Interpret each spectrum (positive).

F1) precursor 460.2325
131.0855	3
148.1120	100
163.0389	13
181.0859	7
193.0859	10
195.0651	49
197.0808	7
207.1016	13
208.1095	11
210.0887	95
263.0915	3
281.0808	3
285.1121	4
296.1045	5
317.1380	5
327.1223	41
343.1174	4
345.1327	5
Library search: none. Ranked ion formulas (unconfirmed): C25H34NO7+ (score 0.37, explains 95%). By mass alone: 148.1120 C10H14N+. RT = 599 s

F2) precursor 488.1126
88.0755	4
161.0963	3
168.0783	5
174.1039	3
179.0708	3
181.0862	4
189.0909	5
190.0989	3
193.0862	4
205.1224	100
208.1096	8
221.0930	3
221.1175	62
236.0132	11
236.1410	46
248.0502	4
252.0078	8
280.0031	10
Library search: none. Ranked ion formulas (unconfirmed): C22H22N3O8S+ (score 0.22, explains 94%). RT = 613 s

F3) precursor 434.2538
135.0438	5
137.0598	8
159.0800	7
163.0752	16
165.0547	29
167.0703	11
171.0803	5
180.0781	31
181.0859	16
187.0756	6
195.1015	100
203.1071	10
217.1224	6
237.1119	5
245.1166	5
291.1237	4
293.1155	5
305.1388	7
Likely formula C24H32O6 ([M+NH4]+, ion C24H36NO6+). (p = 0.87). RT = 610 s.
Peaks: m/z 305.1388 C17H21O5+ | m/z 245.1166 C15H17O3+ | m/z 237.1119 C13H17O4+ | m/z 217.1224 C14H17O2+ | m/z 203.1071 C13H15O2+ | m/z 195.1015 C11H15O3+ | m/z 187.0756 C12H11O2+ | m/z 181.0859 C10H13O3+ | m/z 180.0781 C10H12O3+• | m/z 171.0803 C12H11O+ | m/z 167.0703 C9H11O3+ | m/z 165.0547 C9H9O3+ | m/z 163.0752 C10H11O2+ | m/z 159.0800 C11H11O+ | m/z 137.0598 C8H9O2+ | m/z 135.0438 C8H7O2+
Possible structures for C24H32O6 [M+NH4]+ (probability): Magnosalin, COc1cc(OC)c(C2C(C)C(C)C2c2cc(OC)c(OC)cc2OC)cc1OC 31% | gamma-Diasarone, CCC1c2c(OC)cc(OC)c(OC)c2C(c2cc(OC)c(OC)cc2OC)C1C 5% | COc1cc(CC(C)=C(C)Cc2cc(OC)c(OC)c(OC)c2)cc(OC)c1OC 4% | COc1cc(CCc2cc(OC)c(OC)c(OCC=C(C)C)c2)cc(OC)c1OC (in silico) 3% | COc1cc(CCc2cc(OC)c(OC)c(O)c2CC=C(C)C)cc(OC)c1OC (in silico) 3% | none of these 54%

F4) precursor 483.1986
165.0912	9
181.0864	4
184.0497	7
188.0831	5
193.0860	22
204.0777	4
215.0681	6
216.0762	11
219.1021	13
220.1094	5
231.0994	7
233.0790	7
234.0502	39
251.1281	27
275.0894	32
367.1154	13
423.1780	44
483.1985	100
Likely formula C25H32O8 ([M+Na]+, ion C25H32NaO8+). Another ion of the same compound would help confirm this. (p = 0.76). RT = 598 s.
Peaks: m/z 483.1985 precursor | m/z 423.1780 C23H28NaO6+ (C2H4O2 lost) | m/z 367.1154 C19H20NaO6+ | m/z 275.0894 C13H16NaO5+ | m/z 251.1281 C14H19O4+ | m/z 234.0502 C10H11NaO5+• | m/z 233.0790 C11H14NaO4+ | m/z 231.0994 C12H16NaO3+ | m/z 220.1094 C13H16O3+• | m/z 219.1021 C13H15O3+ | m/z 216.0762 C11H13NaO3+• | m/z 215.0681 C11H12NaO3+ | m/z 193.0860 C11H13O3+ | m/z 188.0831 C12H12O2+• | m/z 184.0497 C10H9NaO2+• | m/z 181.0864 C10H13O3+ | m/z 165.0912 C10H13O2+

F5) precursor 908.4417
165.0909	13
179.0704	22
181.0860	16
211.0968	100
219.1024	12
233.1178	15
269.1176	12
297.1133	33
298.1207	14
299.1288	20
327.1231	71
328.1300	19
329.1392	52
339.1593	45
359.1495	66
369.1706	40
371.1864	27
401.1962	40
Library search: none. Formula: undetermined. By mass alone: 165.0909 C10H13O2+. RT = 598 s

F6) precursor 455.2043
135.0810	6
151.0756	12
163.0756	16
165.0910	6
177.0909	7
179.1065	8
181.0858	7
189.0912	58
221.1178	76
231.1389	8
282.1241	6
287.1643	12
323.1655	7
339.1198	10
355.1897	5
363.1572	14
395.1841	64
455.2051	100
Tentative composition C24H32NaO7+. (p = 0.80). RT = 605 s.
Peaks: m/z 455.2051 precursor | m/z 395.1841 C24H27O5+ (H5NaO2 lost) | m/z 363.1572 C21H24NaO4+ (C3H8O3 lost) | m/z 355.1897 C22H27O4+ | m/z 339.1198 C18H20NaO5+ | m/z 287.1643 C18H23O3+ | m/z 221.1178 C13H17O3+ | m/z 189.0912 C12H13O2+ | m/z 181.0858 C10H13O3+ | m/z 179.1065 C11H15O2+ | m/z 177.0909 C11H13O2+ | m/z 165.0910 C10H13O2+ | m/z 163.0756 C10H11O2+ | m/z 151.0756 C9H11O2+ | m/z 135.0810 C9H11O+

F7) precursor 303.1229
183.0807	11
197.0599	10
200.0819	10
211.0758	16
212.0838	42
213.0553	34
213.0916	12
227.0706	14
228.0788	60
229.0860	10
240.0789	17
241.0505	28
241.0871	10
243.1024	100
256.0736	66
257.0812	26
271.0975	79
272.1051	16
Likely formula C17H18O5 ([M+H]+, ion C17H19O5+). (p = 0.84). RT = 597 s.
Peaks: m/z 272.1051 C16H16O4+• | m/z 257.0812 C15H13O4+ (C2H6O lost) | m/z 256.0736 C15H12O4+• | m/z 243.1024 C15H15O3+ (C2H4O2 lost) | m/z 240.0789 C15H12O3+• | m/z 229.0860 C14H13O3+ (C3H6O2 lost) | m/z 228.0788 C14H12O3+• | m/z 227.0706 C14H11O3+ (C3H8O2 lost) | m/z 213.0916 C14H13O2+ (C3H6O3 lost) | m/z 213.0553 C13H9O3+ (C4H10O2 lost) | m/z 212.0838 C14H12O2+• | m/z 211.0758 C14H11O2+ (C3H8O3 lost) | m/z 197.0599 C13H9O2+ | m/z 183.0807 C13H11O+

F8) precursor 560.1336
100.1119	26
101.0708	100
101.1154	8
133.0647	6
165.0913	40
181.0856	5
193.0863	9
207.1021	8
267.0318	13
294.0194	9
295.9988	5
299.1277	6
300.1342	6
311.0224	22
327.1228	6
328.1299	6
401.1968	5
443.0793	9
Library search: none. Formula: undetermined. By mass alone: 165.0913 C10H13O2+, 101.0708 C4H9N2O+, 100.1119 C6H14N+. RT = 601 s

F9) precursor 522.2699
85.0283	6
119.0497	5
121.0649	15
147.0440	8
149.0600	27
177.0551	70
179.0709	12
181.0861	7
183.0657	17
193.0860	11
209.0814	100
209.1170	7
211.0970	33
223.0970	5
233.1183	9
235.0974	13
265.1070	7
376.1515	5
Tentative composition C27H40NO9+. (p = 0.79). RT = 615 s.
Peaks: m/z 265.1070 C14H17O5+ | m/z 223.0970 C12H15O4+ | m/z 211.0970 C11H15O4+ | m/z 209.1170 C12H17O3+ | m/z 209.0814 C11H13O4+ | m/z 193.0860 C11H13O3+ | m/z 183.0657 C9H11O4+ | m/z 181.0861 C10H13O3+ | m/z 179.0709 C10H11O3+ | m/z 177.0551 C10H9O3+ | m/z 149.0600 C9H9O2+ | m/z 147.0440 C9H7O2+ | m/z 121.0649 C8H9O+ | m/z 119.0497 C8H7O+ | m/z 85.0283 C4H5O2+

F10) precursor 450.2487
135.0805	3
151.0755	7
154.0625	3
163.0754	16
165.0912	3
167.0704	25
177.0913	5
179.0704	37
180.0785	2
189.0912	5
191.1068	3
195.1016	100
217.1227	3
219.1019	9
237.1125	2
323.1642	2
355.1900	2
Tentative composition C24H36NO7+. (p = 0.70). RT = 602 s.
Peaks: m/z 219.1019 C13H15O3+ | m/z 195.1016 C11H15O3+ | m/z 189.0912 C12H13O2+ | m/z 179.0704 C10H11O3+ | m/z 177.0913 C11H13O2+ | m/z 167.0704 C9H11O3+ | m/z 163.0754 C10H11O2+ | m/z 151.0755 C9H11O2+

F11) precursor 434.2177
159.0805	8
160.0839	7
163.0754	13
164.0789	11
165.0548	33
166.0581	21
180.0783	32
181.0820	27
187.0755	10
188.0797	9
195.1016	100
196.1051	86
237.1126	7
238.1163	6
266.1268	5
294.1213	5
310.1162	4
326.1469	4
Likely formula C23H28O7 ([M+NH4]+, ion C23H32NO7+). This scan alone may not settle the call. (p = 0.92). RT = 613 s.
Peaks: m/z 237.1126 C13H17O4+ | m/z 195.1016 C11H15O3+ | m/z 187.0755 C12H11O2+ | m/z 180.0783 C10H12O3+• | m/z 165.0548 C9H9O3+ | m/z 163.0754 C10H11O2+ | m/z 159.0805 C11H11O+

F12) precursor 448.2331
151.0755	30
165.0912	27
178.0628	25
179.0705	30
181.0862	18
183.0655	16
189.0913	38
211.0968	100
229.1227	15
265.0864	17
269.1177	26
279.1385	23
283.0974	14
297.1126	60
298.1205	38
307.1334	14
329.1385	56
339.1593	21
Likely formula C24H30O7 ([M+NH4]+, ion C24H34NO7+). (p = 0.80). RT = 596 s.
Peaks: m/z 339.1593 C21H23O4+ | m/z 329.1385 C19H21O5+ | m/z 298.1205 C18H18O4+• | m/z 269.1177 C17H17O3+ | m/z 229.1227 C15H17O2+ | m/z 211.0968 C11H15O4+ | m/z 189.0913 C12H13O2+ | m/z 183.0655 C9H11O4+ | m/z 181.0862 C10H13O3+ | m/z 179.0705 C10H11O3+ | m/z 178.0628 C10H10O3+• | m/z 165.0912 C10H13O2+ | m/z 151.0755 C9H11O2+

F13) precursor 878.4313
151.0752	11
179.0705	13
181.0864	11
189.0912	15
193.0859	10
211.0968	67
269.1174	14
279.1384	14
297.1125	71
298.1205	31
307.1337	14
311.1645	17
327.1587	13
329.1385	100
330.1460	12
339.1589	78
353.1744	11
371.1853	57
[2M+NH4]+ of C24H30O7; a weak lead is C=CCc1cc(OC)c(OC(C)C(OC(C)=O)c2ccc(OC)c(OC)c2)c(OC)c1 or something close to it. Another ion of the same compound would help confirm this. (p = 0.53). RT = 596 s.
Peaks: m/z 371.1853 C22H27O5+ | m/z 353.1744 C22H25O4+ | m/z 339.1589 C21H23O4+ | m/z 330.1460 C19H22O5+• | m/z 329.1385 C19H21O5+ | m/z 327.1587 C20H23O4+ | m/z 311.1645 C20H23O3+ | m/z 298.1205 C18H18O4+• | m/z 297.1125 C18H17O4+ | m/z 279.1384 C19H19O2+ | m/z 269.1174 C17H17O3+ | m/z 211.0968 C11H15O4+ | m/z 193.0859 C11H13O3+ | m/z 189.0912 C12H13O2+ | m/z 181.0864 C10H13O3+ | m/z 179.0705 C10H11O3+ | m/z 151.0752 C9H11O2+

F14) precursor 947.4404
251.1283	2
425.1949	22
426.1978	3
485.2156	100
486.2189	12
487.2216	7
Tentative composition C50H68NaO16+. (p = 0.86). RT = 605 s.
Peaks: m/z 425.1949 C25H29O6+

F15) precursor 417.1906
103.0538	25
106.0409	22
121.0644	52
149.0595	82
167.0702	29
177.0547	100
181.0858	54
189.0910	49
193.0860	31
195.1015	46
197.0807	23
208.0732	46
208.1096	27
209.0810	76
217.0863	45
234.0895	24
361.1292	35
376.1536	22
Likely formula C23H28O7 ([M+H]+, ion C23H29O7+). (p = 0.82). RT = 601 s.
Peaks: m/z 234.0895 C13H14O4+• | m/z 217.0863 C13H13O3+ | m/z 209.0810 C11H13O4+ | m/z 208.1096 C12H16O3+• | m/z 208.0732 C11H12O4+• | m/z 197.0807 C10H13O4+ | m/z 195.1015 C11H15O3+ | m/z 193.0860 C11H13O3+ | m/z 189.0910 C12H13O2+ | m/z 181.0858 C10H13O3+ | m/z 177.0547 C10H9O3+ | m/z 167.0702 C9H11O3+ | m/z 149.0595 C9H9O2+ | m/z 121.0644 C8H9O+ | m/z 106.0409 C7H6O+• | m/z 103.0538 C8H7+

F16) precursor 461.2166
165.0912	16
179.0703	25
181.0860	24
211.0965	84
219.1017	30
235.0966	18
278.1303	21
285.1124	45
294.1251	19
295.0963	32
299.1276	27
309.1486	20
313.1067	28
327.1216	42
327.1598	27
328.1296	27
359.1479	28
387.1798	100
Likely formula C25H32O8 ([M+H]+, ion C25H33O8+). (p = 0.78). RT = 599 s.
Peaks: m/z 387.1798 C22H27O6+ (C3H6O2 lost) | m/z 359.1479 C20H23O6+ | m/z 328.1296 C19H20O5+• | m/z 327.1598 C20H23O4+ | m/z 327.1216 C19H19O5+ | m/z 313.1067 C18H17O5+ | m/z 309.1486 C20H21O3+ | m/z 299.1276 C18H19O4+ | m/z 294.1251 C19H18O3+• | m/z 285.1124 C17H17O4+ | m/z 278.1303 C19H18O2+• | m/z 235.0966 C13H15O4+ | m/z 219.1017 C13H15O3+ | m/z 211.0965 C11H15O4+ | m/z 181.0860 C10H13O3+ | m/z 179.0703 C10H11O3+ | m/z 165.0912 C10H13O2+

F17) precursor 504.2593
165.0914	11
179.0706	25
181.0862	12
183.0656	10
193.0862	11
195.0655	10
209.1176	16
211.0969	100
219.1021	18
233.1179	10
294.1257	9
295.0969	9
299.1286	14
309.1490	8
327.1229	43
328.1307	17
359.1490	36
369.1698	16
Tentative composition C27H38NO8+. (p = 0.79). RT = 600 s.
Peaks: m/z 369.1698 C22H25O5+ | m/z 359.1490 C20H23O6+ | m/z 328.1307 C19H20O5+• | m/z 327.1229 C19H19O5+ | m/z 309.1490 C20H21O3+ | m/z 233.1179 C14H17O3+ | m/z 219.1021 C13H15O3+ | m/z 211.0969 C11H15O4+ | m/z 209.1176 C12H17O3+ | m/z 195.0655 C10H11O4+ | m/z 193.0862 C11H13O3+ | m/z 183.0656 C9H11O4+ | m/z 181.0862 C10H13O3+ | m/z 179.0706 C10H11O3+ | m/z 165.0914 C10H13O2+

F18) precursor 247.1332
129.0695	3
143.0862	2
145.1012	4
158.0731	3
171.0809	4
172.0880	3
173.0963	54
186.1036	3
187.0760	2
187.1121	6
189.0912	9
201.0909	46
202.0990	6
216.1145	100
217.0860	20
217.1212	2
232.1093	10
Likely formula C15H18O3 ([M+H]+, ion C15H19O3+). Class: Naphthalenes. (p = 0.74). RT = 613 s.
Peaks: m/z 217.0860 C13H13O3+ (C2H6 lost) | m/z 216.1145 C14H16O2+• | m/z 201.0909 C13H13O2+ (C2H6O lost) | m/z 189.0912 C12H13O2+ (C3H6O lost) | m/z 187.1121 C13H15O+ (C2H4O2 lost) | m/z 173.0963 C12H13O+ (C3H6O2 lost) | m/z 145.1012 C11H13+

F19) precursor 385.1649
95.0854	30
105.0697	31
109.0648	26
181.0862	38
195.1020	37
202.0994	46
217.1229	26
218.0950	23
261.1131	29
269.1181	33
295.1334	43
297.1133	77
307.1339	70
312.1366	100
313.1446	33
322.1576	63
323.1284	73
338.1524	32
Tentative composition C22H25O6+. (p = 0.59). RT = 606 s.
Peaks: m/z 323.1284 C20H19O4+ (C2H6O2 lost) | m/z 295.1334 C19H19O3+ (C3H6O3 lost) | m/z 217.1229 C14H17O2+ | m/z 202.0994 C13H14O2+• | m/z 195.1020 C11H15O3+ | m/z 181.0862 C10H13O3+ | m/z 109.0648 C7H9O+ | m/z 105.0697 C8H9+ | m/z 95.0854 C7H11+

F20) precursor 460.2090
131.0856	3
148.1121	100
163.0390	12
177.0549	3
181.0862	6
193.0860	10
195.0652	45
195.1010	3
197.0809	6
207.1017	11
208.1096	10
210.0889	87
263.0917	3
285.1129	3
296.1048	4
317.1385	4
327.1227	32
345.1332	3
Tentative composition C26H31NNaO5+. Another ion of the same compound would help confirm this. (p = 0.83). RT = 598 s.
Peaks: m/z 327.1227 C19H19O5+ | m/z 296.1048 C19H15NNaO+ | m/z 210.0889 C12H13NNaO+ | m/z 208.1096 C13H15NNa+ | m/z 207.1017 C12H15O3+ | m/z 197.0809 C10H13O4+ | m/z 195.0652 C10H11O4+ | m/z 193.0860 C11H13O3+ | m/z 181.0862 C10H13O3+ | m/z 163.0390 C9H7O3+ | m/z 148.1121 C10H14N+

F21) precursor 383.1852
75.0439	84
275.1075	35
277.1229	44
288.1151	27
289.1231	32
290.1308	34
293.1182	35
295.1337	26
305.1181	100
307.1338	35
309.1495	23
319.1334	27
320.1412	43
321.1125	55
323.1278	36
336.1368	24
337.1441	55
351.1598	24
Tentative composition C23H27O5+. (p = 0.78). RT = 599 s.
Peaks: m/z 351.1598 C22H23O4+ (CH4O lost) | m/z 337.1441 C21H21O4+ (C2H6O lost) | m/z 323.1278 C20H19O4+ (C3H8O lost) | m/z 321.1125 C20H17O4+ (C3H10O lost) | m/z 320.1412 C21H20O3+• | m/z 319.1334 C21H19O3+ (C2H8O2 lost) | m/z 290.1308 C20H18O2+• | m/z 288.1151 C20H16O2+• | m/z 277.1229 C19H17O2+ | m/z 75.0439 C3H7O2+

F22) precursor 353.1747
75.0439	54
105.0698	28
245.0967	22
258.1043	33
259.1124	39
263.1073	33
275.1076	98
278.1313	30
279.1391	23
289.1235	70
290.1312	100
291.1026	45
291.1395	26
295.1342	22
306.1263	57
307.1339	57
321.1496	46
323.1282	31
Tentative composition C22H25O4+. RT = 596 s

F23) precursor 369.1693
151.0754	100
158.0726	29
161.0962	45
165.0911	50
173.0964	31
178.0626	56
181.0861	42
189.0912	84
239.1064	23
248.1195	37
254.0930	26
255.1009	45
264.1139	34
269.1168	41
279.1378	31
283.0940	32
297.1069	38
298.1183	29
Tentative composition C22H25O5+. (p = 0.78). RT = 598 s.
Peaks: m/z 279.1378 C19H19O2+ (C3H6O3 lost) | m/z 269.1168 C17H17O3+ | m/z 264.1139 C18H16O2+• | m/z 255.1009 C16H15O3+ | m/z 254.0930 C16H14O3+• | m/z 248.1195 C18H16O+• | m/z 239.1064 C16H15O2+ | m/z 189.0912 C12H13O2+ | m/z 181.0861 C10H13O3+ | m/z 178.0626 C10H10O3+• | m/z 173.0964 C12H13O+ | m/z 165.0911 C10H13O2+ | m/z 161.0962 C11H13O+ | m/z 158.0726 C11H10O+• | m/z 151.0754 C9H11O2+

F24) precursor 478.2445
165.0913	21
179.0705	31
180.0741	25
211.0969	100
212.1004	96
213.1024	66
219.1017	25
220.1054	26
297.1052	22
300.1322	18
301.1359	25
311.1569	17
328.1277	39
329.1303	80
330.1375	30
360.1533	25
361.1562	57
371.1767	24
Tentative composition C25H36NO8+. Another ion of the same compound would help confirm this. Some main peaks are unassigned, so the spectrum may be mixed. RT = 598 s

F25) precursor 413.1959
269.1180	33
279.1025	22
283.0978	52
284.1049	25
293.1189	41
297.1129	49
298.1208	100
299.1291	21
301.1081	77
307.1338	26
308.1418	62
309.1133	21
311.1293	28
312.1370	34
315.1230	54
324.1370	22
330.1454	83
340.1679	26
Tentative composition C24H29O6+. RT = 597 s

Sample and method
Sample origin: Piper
MS platform: Orbitrap ID-X
Preparation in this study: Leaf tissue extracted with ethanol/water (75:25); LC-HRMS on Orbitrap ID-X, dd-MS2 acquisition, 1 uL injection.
Sample metadata: material: leaf; method: LC-HRMS Orbitrap ID-X, dd-MS2, 1 uL injection; extract: ethanol/water 75:25
Study: Piper Plants LC-HRMS Screening
MassIVE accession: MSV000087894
